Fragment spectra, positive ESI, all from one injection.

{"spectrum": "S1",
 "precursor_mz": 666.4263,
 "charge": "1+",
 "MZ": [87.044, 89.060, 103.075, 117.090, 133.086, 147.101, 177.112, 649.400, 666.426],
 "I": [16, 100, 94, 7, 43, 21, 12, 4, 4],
 "ann": ["C4H7O2+", "C4H9O2+", "C5H11O2+ from *CCOCCOC", "C6H13O2+", "C6H13O3+", "C7H15O3+ from *CCOCCOCCOC", "C8H17O4+", "C29H61O15+ (loss of NH3)", "C29H64NO15+ precursor"]}
Interpretation: [M+NH4]+ of C29H60O15, probably COCCOCCOCCOCCOCCOCCOCCOCCOCCOCCOCCOCCOCCOCCO. Likely class: Organooxygen compounds. (p = 0.72). Eluted at 194 s.
Possible structures for C29H60O15 [M+NH4]+ (probability): COCCOCCOCCOCCOCCOCCOCCOCCOCCOCCOCCOCCOCCOCCO, p=0.72 | none of these, p=0.28

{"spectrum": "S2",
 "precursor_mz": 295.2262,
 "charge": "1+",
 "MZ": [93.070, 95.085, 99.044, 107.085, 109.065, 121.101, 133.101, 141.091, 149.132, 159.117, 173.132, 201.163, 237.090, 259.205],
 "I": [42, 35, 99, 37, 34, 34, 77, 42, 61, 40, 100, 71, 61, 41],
 "ann": ["C7H9+", "C7H11+", "C5H7O2+", "C8H11+", "C7H9O+", "C9H13+", "C10H13+", "C8H13O2+", "C11H17+", "C12H15+", "", "C15H21+ (loss of C3H10O3)", "", "C18H27O+ (loss of 2 H2O)"]}
Interpretation: Ion C18H31O3+, likely [M+H]+ of C18H30O3; structure open. (p = 0.89). Eluted at 194 s.

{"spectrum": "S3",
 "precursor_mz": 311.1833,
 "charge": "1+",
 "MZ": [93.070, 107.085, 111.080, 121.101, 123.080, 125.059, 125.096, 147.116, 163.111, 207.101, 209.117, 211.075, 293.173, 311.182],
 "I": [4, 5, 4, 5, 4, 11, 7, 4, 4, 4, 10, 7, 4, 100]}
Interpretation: Reads as calcium adduct ion (CaC11H31N2O5+). (p = 0.59). Eluted at 195 s.

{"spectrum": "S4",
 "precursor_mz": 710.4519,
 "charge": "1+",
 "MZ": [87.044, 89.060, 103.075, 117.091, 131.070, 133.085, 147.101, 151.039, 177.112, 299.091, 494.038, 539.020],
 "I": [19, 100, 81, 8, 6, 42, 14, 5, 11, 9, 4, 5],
 "ann": ["C4H7O2+", "C4H9O2+", "C5H11O2+", "C6H13O2+", "C6H11O3+", "C6H13O3+", "C7H15O3+", "C8H7O3+", "C8H17O4+", "C17H15O5+", "", ""]}
Interpretation: Ion C31H68NO16+, likely [M+NH4]+ of C31H64O16; structure open. Likely class: Organooxygen compounds. (p = 0.81). Eluted at 197 s.
Possible structures for C31H64O16 [M+NH4]+ (probability): COCCOCCOCCOCCOCCOCCOCCOCCOCCOCCOCCOCCOCCOCCOCCO, p=0.15 | OCCOCCOCCOCCOCCOCCOCCCOCCOCCOCCOCCOCCOCCOCCOCCO (in silico), p=0.03 | CC(COCCOCCOCCOCCOCCOCCOCCO)OCCOCCOCCOCCOCCOCCOCCO (in silico), p=0.03 | OCCOCCOCCOCCOCCOCCOCCOCCCOCCOCCOCCOCCOCCOCCOCCO (in silico), p=0.03 | none of these, p=0.76

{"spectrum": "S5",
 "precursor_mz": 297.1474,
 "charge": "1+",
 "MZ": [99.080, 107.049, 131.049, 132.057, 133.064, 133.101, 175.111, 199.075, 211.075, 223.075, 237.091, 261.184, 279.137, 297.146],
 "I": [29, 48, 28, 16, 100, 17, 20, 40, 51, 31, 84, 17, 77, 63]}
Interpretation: Neutral losses: H2O to 279.137. Ranked ion formulas (unconfirmed): C19H21O3+ (96% of fragment height). Assuming C19H21O3+: fragment formulas: 279.137 C19H19O2+, 237.091 C16H13O2+, 223.075 C15H11O2+, 211.075 C14H11O2+, 199.075 C13H11O2+, 175.111 C12H15O+, 133.101 C10H13+, 133.064 C9H9O+, 131.049 C9H7O+, 107.049 C7H7O+, 99.080 C6H11O+. Eluted at 198 s.

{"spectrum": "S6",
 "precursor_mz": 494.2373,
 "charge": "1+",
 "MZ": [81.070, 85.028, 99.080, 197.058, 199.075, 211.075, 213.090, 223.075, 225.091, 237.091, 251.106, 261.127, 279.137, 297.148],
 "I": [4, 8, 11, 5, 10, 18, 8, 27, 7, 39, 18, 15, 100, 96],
 "ann": ["C6H9+", "C4H5O2+", "C6H11O+", "C13H9O2+", "C13H11O2+", "C14H11O2+", "C14H13O2+", "C15H11O2+", "C15H13O2+", "C16H13O2+", "C17H15O2+", "C19H17O+", "", "C19H21O3+"]}
Interpretation: The ion is C25H36NO9+. (p = 1.00). Eluted at 199 s.

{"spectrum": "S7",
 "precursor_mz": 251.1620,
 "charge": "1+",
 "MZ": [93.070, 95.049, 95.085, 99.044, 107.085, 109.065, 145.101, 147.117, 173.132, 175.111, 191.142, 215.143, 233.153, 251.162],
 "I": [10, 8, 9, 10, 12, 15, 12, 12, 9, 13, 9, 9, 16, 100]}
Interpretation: Fragments with one fitting formula: 147.117 C11H15+, 145.101 C11H13+, 107.085 C8H11+, 99.044 C5H7O2+, 95.085 C7H11+. Eluted at 202 s.

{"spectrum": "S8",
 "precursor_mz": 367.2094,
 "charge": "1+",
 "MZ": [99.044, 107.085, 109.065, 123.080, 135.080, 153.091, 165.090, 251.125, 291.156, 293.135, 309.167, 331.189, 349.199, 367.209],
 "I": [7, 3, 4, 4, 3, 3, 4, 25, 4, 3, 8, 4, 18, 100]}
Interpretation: Reads as magnesium adduct ion (MgC16H36O5Cl+). (p = 0.67). Eluted at 206 s.

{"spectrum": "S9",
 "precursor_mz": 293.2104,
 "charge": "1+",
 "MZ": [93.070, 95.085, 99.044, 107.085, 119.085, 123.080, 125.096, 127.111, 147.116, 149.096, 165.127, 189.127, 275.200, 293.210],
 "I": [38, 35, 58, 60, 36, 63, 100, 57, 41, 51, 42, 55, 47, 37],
 "ann": ["C7H9+", "C7H11+", "C5H7O2+", "C8H11+", "C9H11+", "C8H11O+", "C8H13O+", "C8H15O+", "C11H15+", "C10H13O+", "C11H17O+", "C13H17O+", "C18H27O2+ (loss of H2O)", "C18H29O3+ precursor"]}
Interpretation: Tentatively the lipid FA 18:4;O (C18H28O3, [M+H]+). (p = 0.59). Eluted at 207 s.

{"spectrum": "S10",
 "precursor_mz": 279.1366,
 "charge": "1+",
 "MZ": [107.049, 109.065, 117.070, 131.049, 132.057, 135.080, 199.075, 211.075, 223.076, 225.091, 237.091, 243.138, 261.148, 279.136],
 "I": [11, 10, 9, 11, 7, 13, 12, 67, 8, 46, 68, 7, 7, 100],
 "ann": ["C7H7O+", "C7H9O+", "C9H9+", "C9H7O+", "C9H8O+•", "C9H11O+", "C13H11O2+ (loss of C6H8)", "C14H11O2+ (loss of C5H8)", "C15H11O2+ (loss of C4H8)", "C15H13O2+ (loss of C4H6)", "C16H13O2+ (loss of C3H6)", "", "", "C19H19O2+ precursor"]}
Interpretation: Ion C19H19O2+, likely [M+H]+ of C19H18O2; structure open. (p = 0.79). Eluted at 207 s.
Possible structures (probability): Oc1ccc2cc1Oc1ccc(cc1)CCC=CC=CC2 as [M+H]+, p=0.26 | Oc1ccc2cc1Oc1ccc(cc1)CCC=CC(O)CC2 as [M+H-H2O]+, p=0.04 | none of these, p=0.70

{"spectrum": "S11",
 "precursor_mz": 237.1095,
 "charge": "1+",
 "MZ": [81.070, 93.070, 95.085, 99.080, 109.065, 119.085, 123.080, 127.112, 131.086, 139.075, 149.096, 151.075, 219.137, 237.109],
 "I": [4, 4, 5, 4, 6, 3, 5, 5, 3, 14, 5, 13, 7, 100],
 "ann": ["C6H9+", "C7H9+", "C7H11+", "C6H11O+", "C7H9O+", "C9H11+", "C8H11O+", "C8H15O+", "C10H11+", "C8H11O2+ (loss of C3H7NaO2)", "C10H13O+ (loss of CH5NaO3)", "C9H11O2+ (loss of C2H7NaO2)", "", "C11H18NaO4+ precursor"]}
Interpretation: Ion C11H18NaO4+, likely [M+Na]+ of C11H18O4; structure open. Another ion of the same compound would help confirm this. (p = 0.85). Eluted at 212 s.

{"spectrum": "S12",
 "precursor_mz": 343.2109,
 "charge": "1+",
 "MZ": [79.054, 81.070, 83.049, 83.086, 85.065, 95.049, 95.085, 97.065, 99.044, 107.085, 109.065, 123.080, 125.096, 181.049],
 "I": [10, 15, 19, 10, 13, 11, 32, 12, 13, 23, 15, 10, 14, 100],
 "ann": ["C6H7+", "C6H9+", "C5H7O+", "C6H11+", "C5H9O+", "C6H7O+", "C7H11+", "C6H9O+", "C5H7O2+", "C8H11+", "C7H9O+", "C8H11O+", "C8H13O+", "C9H9O4+"]}
Interpretation: Tentative composition C18H31O6+. (p = 0.81). Eluted at 216 s.

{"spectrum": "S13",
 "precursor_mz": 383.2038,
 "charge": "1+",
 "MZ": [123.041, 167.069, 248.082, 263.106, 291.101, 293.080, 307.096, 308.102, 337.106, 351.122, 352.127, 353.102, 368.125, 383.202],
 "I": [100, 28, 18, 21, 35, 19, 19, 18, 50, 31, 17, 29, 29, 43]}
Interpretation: Tentative composition C18H32NaO7+. Another ion of the same compound would help confirm this. Eluted at 217 s.

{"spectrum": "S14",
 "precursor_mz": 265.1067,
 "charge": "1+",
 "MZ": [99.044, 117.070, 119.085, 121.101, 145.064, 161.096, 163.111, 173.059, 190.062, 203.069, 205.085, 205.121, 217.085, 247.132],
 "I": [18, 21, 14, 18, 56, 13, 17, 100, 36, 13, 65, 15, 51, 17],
 "ann": ["C5H7O2+", "C9H9+", "C9H11+", "C9H13+", "C10H9O+", "C11H13O+", "C11H15O+", "C11H9O2+ (loss of C3H8O3)", "C11H10O3+•", "C12H11O3+ (loss of C2H6O2)", "C12H13O3+ (loss of C2H4O2)", "", "C13H13O3+ (loss of CH4O2)", ""]}
Interpretation: The ion is C14H17O5+. This scan alone may not settle the call. (p = 0.95). Eluted at 218 s.

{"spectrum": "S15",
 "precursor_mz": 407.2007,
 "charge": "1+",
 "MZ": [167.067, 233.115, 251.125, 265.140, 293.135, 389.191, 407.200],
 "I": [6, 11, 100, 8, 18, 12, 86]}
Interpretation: No annotation. Eluted at 219 s.

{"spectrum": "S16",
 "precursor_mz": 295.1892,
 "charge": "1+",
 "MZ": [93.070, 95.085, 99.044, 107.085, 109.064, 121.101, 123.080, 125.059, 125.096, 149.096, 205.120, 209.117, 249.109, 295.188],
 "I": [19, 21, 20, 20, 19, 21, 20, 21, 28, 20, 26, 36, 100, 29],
 "ann": ["C7H9+", "C7H11+", "C5H7O2+", "C8H11+", "C7H9O+", "C9H13+", "C8H11O+", "C7H9O2+", "C8H13O+", "C10H13O+", "", "C12H17O3+ (loss of C5H10O)", "", "C17H27O4+ precursor"]}
Interpretation: The ion is C17H27O4+. (p = 0.98). Eluted at 220 s.

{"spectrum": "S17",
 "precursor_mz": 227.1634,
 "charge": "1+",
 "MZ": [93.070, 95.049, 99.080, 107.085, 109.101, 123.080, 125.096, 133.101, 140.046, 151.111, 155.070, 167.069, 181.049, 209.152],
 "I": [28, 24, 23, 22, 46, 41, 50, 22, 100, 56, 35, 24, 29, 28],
 "ann": ["C7H9+", "C6H7O+", "C6H11O+", "C8H11+", "C8H13+", "C8H11O+", "C8H13O+", "C10H13+ (loss of C3H10O3)", "", "C10H15O+ (loss of C3H8O2)", "C8H11O3+ (loss of C5H12)", "", "", "C13H21O2+ (loss of H2O)"]}
Interpretation: Ion C13H23O3+, likely [M+H]+ of C13H22O3; structure open. (p = 0.78). Eluted at 225 s.

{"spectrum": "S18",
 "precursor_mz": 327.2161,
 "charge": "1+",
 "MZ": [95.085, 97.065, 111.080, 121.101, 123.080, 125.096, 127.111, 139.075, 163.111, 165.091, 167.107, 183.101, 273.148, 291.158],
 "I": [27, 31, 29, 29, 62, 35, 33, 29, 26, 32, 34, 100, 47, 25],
 "ann": ["C7H11+", "C6H9O+", "C7H11O+", "C9H13+", "C8H11O+", "C8H13O+", "C8H15O+", "C8H11O2+", "C11H15O+", "C10H13O2+", "C10H15O2+", "C10H15O3+", "", ""]}
Interpretation: Ion C18H31O5+, likely [M+H]+ of C18H30O5; structure open. (p = 0.78). Eluted at 226 s.

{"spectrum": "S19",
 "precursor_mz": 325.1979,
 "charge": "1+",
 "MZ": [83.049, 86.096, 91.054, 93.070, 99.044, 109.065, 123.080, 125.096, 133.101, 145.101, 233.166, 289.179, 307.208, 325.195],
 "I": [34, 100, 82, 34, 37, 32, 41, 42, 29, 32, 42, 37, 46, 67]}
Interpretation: Fragments with one fitting formula: 145.101 C11H13+, 133.101 C10H13+, 125.096 C8H13O+, 123.080 C8H11O+, 109.065 C7H9O+, 99.044 C5H7O2+, 93.070 C7H9+, 91.054 C7H7+, 86.096 C5H12N+, 83.049 C5H7O+. Often a marker: 91.054 (benzyl or tropylium), 86.096 (leucine or isoleucine immonium); isomers are possible. Eluted at 227 s.

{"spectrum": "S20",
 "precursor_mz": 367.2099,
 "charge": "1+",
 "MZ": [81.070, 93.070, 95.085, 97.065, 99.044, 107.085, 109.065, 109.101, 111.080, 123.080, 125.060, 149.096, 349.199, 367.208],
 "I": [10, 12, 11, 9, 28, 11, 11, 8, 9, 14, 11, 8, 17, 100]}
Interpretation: Neutral losses: H2O to 349.199. Fragments with one fitting formula: 149.096 C10H13O+, 125.060 C7H9O2+, 123.080 C8H11O+, 111.080 C7H11O+, 109.101 C8H13+, 109.065 C7H9O+, 107.085 C8H11+, 99.044 C5H7O2+, 97.065 C6H9O+, 95.085 C7H11+, 93.070 C7H9+, 81.070 C6H9+. Eluted at 232 s.

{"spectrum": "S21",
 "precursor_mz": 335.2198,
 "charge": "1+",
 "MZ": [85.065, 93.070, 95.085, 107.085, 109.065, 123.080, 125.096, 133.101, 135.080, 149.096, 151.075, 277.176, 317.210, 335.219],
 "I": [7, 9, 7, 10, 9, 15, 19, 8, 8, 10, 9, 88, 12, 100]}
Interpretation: Tentative composition C20H31O4+. This scan alone may not settle the call. Eluted at 233 s.

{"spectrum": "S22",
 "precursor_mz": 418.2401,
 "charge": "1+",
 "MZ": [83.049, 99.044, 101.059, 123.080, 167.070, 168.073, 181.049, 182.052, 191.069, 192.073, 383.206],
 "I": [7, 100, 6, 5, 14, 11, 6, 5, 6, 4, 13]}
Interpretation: Fragments with one fitting formula: 167.070 C9H11O3+, 101.059 C5H9O2+, 99.044 C5H7O2+, 83.049 C5H7O+. Ranked ion formulas (unconfirmed): C18H37NNaO8+ (76% of fragment height). Eluted at 234 s.

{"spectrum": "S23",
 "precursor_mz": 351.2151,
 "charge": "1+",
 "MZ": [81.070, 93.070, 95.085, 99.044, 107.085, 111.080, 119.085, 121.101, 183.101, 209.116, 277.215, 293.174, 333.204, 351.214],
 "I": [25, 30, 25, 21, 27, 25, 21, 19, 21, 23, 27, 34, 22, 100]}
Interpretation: Neutral losses: H2O to 333.204, C2H2O3 to 277.215. Ranked ion formulas (unconfirmed): C20H31O5+ (95% of fragment height). Assuming C20H31O5+: assigned ions: 293.174 C17H25O4+, 277.215 C18H29O2+, 209.116 C12H17O3+, 183.101 C10H15O3+, 121.101 C9H13+, 119.085 C9H11+, 111.080 C7H11O+, 107.085 C8H11+, 99.044 C5H7O2+, 95.085 C7H11+, 93.070 C7H9+, 81.070 C6H9+. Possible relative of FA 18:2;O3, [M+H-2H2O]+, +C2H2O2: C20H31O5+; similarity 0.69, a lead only. Eluted at 236 s.

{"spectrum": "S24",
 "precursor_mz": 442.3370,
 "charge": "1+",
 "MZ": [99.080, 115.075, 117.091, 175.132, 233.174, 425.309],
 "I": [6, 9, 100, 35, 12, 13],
 "ann": ["C6H11O+", "C6H11O2+", "C6H13O2+", "C9H19O3+", "C12H25O4+", "C21H45O8+ (loss of NH3)"]}
Interpretation: Likely PPG (7), CC(O)COC(C)COC(C)COC(C)COC(C)COC(C)COC(C)CO or a close isomer (C21H44O8, [M+NH4]+). Likely class: Organooxygen compounds. (p = 0.80). Eluted at 239 s.
Possible structures for C21H44O8 [M+NH4]+ (probability): PPG (7), CC(O)COC(C)COC(C)COC(C)COC(C)COC(C)COC(C)CO, p=0.44 | OCCCOCCCOCCCOCCCOCCCOCCCOCCCO, p=0.10 | CC(O)COCC(C)OCC(C)OCC(C)OCC(C)OCC(C)OCC(C)O, p=0.07 | none of these, p=0.39

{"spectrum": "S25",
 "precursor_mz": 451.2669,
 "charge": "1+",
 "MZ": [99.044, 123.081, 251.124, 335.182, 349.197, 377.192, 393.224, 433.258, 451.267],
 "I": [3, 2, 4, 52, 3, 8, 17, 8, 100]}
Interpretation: Fragments with one fitting formula: 99.044 C5H7O2+. Ranked ion formulas (unconfirmed): C23H40NaO7+ (89% of fragment height). Eluted at 240 s.

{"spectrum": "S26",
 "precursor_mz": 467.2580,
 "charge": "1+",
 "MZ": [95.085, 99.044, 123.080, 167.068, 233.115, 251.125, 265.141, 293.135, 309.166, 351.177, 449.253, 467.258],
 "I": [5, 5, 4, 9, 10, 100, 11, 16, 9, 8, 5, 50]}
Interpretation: Fragments with one fitting formula: 99.044 C5H7O2+, 95.085 C7H11+. Eluted at 241 s.

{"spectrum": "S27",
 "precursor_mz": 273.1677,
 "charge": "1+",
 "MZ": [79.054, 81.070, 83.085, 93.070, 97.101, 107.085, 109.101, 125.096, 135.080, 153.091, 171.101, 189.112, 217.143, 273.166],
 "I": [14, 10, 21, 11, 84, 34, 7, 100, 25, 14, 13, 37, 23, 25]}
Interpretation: Fragments with one fitting formula: 171.101 C9H15O3+, 153.091 C9H13O2+, 125.096 C8H13O+, 109.101 C8H13+, 107.085 C8H11+, 97.101 C7H13+, 93.070 C7H9+, 83.085 C6H11+, 81.070 C6H9+, 79.054 C6H7+. Eluted at 241 s.

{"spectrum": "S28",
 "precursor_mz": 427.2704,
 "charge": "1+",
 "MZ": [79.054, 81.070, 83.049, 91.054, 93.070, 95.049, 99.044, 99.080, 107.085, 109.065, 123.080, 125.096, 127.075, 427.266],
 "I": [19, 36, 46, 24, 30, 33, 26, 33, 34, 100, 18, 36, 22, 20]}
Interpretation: Fragments with one fitting formula: 127.075 C7H11O2+, 125.096 C8H13O+, 123.080 C8H11O+, 109.065 C7H9O+, 107.085 C8H11+, 99.080 C6H11O+, 99.044 C5H7O2+, 95.049 C6H7O+, 93.070 C7H9+, 91.054 C7H7+, 83.049 C5H7O+, 81.070 C6H9+, 79.054 C6H7+. Often a marker: 91.054 (benzyl or tropylium); isomers are possible. Ranked ion formulas (unconfirmed): C24H35N4O3+ (100% of fragment height). Eluted at 242 s.

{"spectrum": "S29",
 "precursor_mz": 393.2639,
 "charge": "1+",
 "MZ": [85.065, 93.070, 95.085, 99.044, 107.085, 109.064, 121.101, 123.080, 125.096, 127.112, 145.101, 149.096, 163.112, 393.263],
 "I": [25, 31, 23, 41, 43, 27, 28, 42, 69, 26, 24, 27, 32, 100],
 "ann": ["C5H9O+", "C7H9+", "C7H11+", "C5H7O2+", "C8H11+", "C7H9O+", "C9H13+", "C8H11O+", "C8H13O+", "C8H15O+", "C11H13+", "C10H13O+", "C11H15O+", "C23H37O5+ precursor"]}
Interpretation: Tentative composition C23H37O5+. This scan alone may not settle the call. (p = 0.76). Eluted at 242 s.

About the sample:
Source given for the study: Homo sapiens
MS platform: Q Exactive
Study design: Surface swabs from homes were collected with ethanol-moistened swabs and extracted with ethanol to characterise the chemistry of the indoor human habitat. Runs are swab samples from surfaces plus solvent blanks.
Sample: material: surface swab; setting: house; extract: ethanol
Study: Homechem LCMS data
Tags: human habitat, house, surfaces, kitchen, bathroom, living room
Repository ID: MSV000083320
